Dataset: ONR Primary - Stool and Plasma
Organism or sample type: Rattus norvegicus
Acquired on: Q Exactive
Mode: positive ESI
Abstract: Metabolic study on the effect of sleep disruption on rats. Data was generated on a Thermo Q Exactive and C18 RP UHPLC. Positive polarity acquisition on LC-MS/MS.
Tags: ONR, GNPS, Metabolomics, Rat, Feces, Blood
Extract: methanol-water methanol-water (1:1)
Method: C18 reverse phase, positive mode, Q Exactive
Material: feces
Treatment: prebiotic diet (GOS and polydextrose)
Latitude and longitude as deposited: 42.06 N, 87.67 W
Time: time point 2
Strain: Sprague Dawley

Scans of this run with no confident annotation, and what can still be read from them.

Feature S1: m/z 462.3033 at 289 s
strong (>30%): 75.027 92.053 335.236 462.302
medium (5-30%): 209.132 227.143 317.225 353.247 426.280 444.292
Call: [M+H-H2O]+ of C27H45NO4S; best candidate, uncertain: CSCCNC(=O)CCC(C)C1CCC2C3C(=O)CC4CC(O)CCC4(C)C3CC(O)C12C. (p = 0.56).
Peaks: 75.027 C3H7S+; 92.053 C3H10NS+; 209.132 C16H17+; 227.143 C16H19O+; 335.236 C24H31O+; 353.247 C24H33O2+; 462.302 precursor
Structure candidates for C27H45NO4S [M+H-H2O]+, most likely first: 56% CSCCNC(=O)CCC(C)C1CCC2C3C(=O)CC4CC(O)CCC4(C)C3CC(O)C12C; 44% none of these

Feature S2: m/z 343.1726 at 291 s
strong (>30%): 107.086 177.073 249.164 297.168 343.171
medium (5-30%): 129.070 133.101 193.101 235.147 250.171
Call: Precursor loses CH2O2 to 297.168. Formula candidates: C21H27O2S+ (score 0.84, explains 92%). Assuming C21H27O2S+: fragments: 297.168 C20H25S+, 249.164 C19H21+, 193.101 C15H13+, 177.073 C11H13S+, 133.101 C10H13+, 129.070 C10H9+, 107.086 C8H11+.

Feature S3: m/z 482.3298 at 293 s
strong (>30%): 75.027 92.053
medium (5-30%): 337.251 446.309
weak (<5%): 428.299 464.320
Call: [M+H]+ of C27H47NO4S; best candidate, uncertain: CSCCNC(=O)CCC(C)C1CCC2C3C(O)C(O)C4CC(O)CCC4(C)C3CCC12C. Class: Steroids and steroid derivatives. (p = 0.58).
Peaks: 75.027 C3H7S+; 92.053 C3H10NS+; 428.299 C27H42NOS+; 446.309 C27H44NO2S+; 464.320 C27H46NO3S+
Structure candidates for C27H47NO4S [M+H]+, most likely first: 58% CSCCNC(=O)CCC(C)C1CCC2C3C(O)C(O)C4CC(O)CCC4(C)C3CCC12C; 17% CSCCNC(=O)CCC(C)C1CCC2C3C(O)CC4CC(O)CCC4(C)C3CC(O)C12C; 25% none of these

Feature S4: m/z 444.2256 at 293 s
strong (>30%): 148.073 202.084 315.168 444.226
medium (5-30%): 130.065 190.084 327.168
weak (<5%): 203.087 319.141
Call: Ion formula probably C25H31N3NaO3+. Class: Indoles and derivatives. (p = 0.89).
Peaks: 130.065 C9H8N+; 148.073 C7H11NNaO+; 190.084 C9H13NNaO2+; 202.084 C10H13NNaO2+; 315.168 C16H24N2NaO3+; 319.141 C18H20N2NaO2+; 327.168 C17H24N2NaO3+; 444.226 precursor

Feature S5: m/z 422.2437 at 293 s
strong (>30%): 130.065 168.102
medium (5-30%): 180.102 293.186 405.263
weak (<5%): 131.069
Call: Likely formula C25H31N3O3 ([M+H]+, ion C25H32N3O3+). (p = 0.89).
Peaks: 130.065 C9H8N+; 168.102 C9H14NO2+; 180.102 C10H14NO2+; 293.186 C16H25N2O3+

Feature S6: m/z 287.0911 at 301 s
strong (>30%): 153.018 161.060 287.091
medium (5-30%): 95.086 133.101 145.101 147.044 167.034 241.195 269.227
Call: Likely isosakuranetin, COc1ccc(C2CC(=O)c3c(O)cc(O)cc3O2)cc1 or a close isomer (C16H14O5, [M+H]+). (p = 0.83).
Peaks: 147.044 C9H7O2+; 153.018 C7H5O4+; 161.060 C10H9O2+; 167.034 C8H7O4+; 287.091 precursor
Structure candidates for C16H14O5 [M+H]+, most likely first: 48% isosakuranetin, COc1ccc(C2CC(=O)c3c(O)cc(O)cc3O2)cc1; 4% 5,6-Dihydroxy-4'-methoxyflavanone, COc1ccc(C2CC(=O)c3c(ccc(O)c3O)O2)cc1; 48% none of these

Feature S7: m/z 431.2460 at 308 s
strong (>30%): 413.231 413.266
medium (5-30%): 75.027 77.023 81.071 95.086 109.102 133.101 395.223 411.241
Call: Precursor loses HF to 411.241. Small ions: 133.101 C10H13+, 109.102 C8H13+, 95.086 C7H11+, 81.071 C6H9+.

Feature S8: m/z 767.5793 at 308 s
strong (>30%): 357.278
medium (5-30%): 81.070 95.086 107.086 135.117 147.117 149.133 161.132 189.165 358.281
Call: Tentatively CC(CCC(=O)OC1CCC2(C)C(CCC3C2CC(O)C2(C)C(C(C)CCC(=O)O)CCC32)C1)C1CCC2C3CCC4CC(O)CCC4(C)C3CC(O)C12C or a related isomer (C48H78O7, [M+H]+). Class: Steroids and steroid derivatives. (p = 0.51).
Peaks: 81.070 C6H9+; 95.086 C7H11+; 107.086 C8H11+; 135.117 C10H15+; 147.117 C11H15+; 149.133 C11H17+; 161.132 C12H17+; 189.165 C14H21+; 357.278 C24H37O2+

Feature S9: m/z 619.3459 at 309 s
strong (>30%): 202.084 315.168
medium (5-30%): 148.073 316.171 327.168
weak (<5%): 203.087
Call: Likely Stercobilinogen, CCC1C(=O)NC(Cc2[nH]c(Cc3[nH]c(CC4NC(=O)C(C)C4CC)c(C)c3CCC(=O)O)c(CCC(=O)O)c2C)C1C (C33H48N4O6, [M+Na]+). (p = 0.77).
Peaks: 148.073 C7H11NNaO+; 202.084 C10H13NNaO2+
Structure candidates for C33H48N4O6 [M+Na]+, most likely first: 77% Stercobilinogen, CCC1C(=O)NC(Cc2[nH]c(Cc3[nH]c(CC4NC(=O)C(C)C4CC)c(C)c3CCC(=O)O)c(CCC(=O)O)c2C)C1C; 23% none of these

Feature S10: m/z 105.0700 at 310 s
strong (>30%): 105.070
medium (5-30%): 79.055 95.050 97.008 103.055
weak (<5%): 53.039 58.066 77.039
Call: Composition C8H9+; not identified further.

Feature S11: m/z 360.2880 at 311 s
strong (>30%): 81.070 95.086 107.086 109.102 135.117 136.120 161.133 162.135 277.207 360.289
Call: Small ions: 161.133 C12H17+, 135.117 C10H15+, 109.102 C8H13+, 107.086 C8H11+, 95.086 C7H11+, 81.070 C6H9+.

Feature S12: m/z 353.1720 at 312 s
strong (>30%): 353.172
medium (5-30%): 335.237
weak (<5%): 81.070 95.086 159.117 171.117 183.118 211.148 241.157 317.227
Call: Ion formula probably C20H26NaO4+. (p = 0.74).
Peaks: 81.070 C6H9+; 95.086 C7H11+; 159.117 C12H15+; 171.117 C13H15+; 211.148 C16H19+; 241.157 C15H22NaO+; 353.172 precursor

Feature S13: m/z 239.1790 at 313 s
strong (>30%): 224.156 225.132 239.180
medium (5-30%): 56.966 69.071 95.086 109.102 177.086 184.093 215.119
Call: Ion formula probably C18H23+. (p = 0.59).
Peaks: 69.071 C5H9+; 95.086 C7H11+; 109.102 C8H13+; 224.156 C17H20+•; 239.180 precursor

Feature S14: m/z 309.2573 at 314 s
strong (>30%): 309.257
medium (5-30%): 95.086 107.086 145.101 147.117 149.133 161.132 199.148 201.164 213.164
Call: Small ions: 161.132 C12H17+, 149.133 C11H17+, 147.117 C11H15+, 145.101 C11H13+, 107.086 C8H11+, 95.086 C7H11+.

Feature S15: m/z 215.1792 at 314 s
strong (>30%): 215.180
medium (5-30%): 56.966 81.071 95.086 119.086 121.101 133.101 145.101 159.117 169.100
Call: Ion formula probably C16H23+. (p = 0.70).
Peaks: 81.071 C6H9+; 95.086 C7H11+; 119.086 C9H11+; 121.101 C9H13+; 133.101 C10H13+; 145.101 C11H13+; 159.117 C12H15+; 215.180 precursor
